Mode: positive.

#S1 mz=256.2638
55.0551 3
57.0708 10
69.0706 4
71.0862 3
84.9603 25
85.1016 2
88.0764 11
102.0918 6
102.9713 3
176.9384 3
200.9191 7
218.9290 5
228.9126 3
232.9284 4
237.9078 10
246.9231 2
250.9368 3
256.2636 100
The ion is C16H34NO+. A better scan would help confirm this. Eluted at 39 s.

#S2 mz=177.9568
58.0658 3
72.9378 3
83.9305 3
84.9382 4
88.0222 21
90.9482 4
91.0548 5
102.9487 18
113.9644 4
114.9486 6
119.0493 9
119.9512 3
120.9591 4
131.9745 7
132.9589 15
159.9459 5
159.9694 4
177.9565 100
Reads as inorganic or metal-containing ion. Eluted at 39 s.

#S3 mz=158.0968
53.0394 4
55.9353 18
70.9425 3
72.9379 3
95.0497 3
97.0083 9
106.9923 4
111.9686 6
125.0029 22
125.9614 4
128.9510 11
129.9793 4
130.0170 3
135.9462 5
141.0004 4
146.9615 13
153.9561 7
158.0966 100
No annotation. Eluted at 40 s.

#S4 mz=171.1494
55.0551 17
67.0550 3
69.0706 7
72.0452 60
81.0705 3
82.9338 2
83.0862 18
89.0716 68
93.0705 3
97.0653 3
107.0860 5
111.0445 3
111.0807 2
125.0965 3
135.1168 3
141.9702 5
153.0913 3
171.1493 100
C9H19N2O+; most likely C9H18N2O as [M+H]+. No structure assigned. Eluted at 36 s.
Ranked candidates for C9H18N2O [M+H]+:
  3-Cyclohexyl-1,1-dimethylurea, CN(C)C(=O)NC1CCCCC1 0.48
  other 0.52
Fragment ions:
  55.0551 = C4H7+
  69.0706 = C5H9+
  72.0452 = C3H6NO+
  81.0705 = C6H9+
  83.0862 = C6H11+
  89.0716 = C3H9N2O+
  93.0705 = C7H9+
  107.0860 = C8H11+
  125.0965 = C8H13O+
  171.1493 = C9H19N2O+ precursor

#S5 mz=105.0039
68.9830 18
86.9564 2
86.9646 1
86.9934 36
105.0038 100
Probably not a sample metabolite as such: magnesium adduct ion, MgCH5O4+. Eluted at 39 s.

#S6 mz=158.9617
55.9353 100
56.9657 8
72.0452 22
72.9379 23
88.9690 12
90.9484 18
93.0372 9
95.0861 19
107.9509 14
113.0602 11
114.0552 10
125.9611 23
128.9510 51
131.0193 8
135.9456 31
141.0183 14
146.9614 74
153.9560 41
Probably not a sample metabolite as such: iron adduct ion, FeC3H5NO3+. Eluted at 40 s.

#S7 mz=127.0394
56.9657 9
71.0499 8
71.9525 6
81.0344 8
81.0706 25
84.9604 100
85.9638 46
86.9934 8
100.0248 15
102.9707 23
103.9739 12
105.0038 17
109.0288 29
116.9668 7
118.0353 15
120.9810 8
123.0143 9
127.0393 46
Best ion formula, uncertain: C6H7O3+. A better scan would help confirm this. Some main peaks are unassigned, so the spectrum may be mixed. Eluted at 40 s.

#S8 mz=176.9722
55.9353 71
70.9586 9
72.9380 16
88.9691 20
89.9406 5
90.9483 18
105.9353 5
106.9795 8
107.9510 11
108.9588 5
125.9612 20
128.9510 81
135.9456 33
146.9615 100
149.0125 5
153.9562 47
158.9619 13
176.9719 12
Reads as inorganic or metal-containing ion. Eluted at 39 s.

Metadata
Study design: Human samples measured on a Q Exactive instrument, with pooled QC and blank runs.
Run type: pooled QC
Method: Q Exactive
Study: data grenoble-08-06-2020-blabla
Keywords: chu
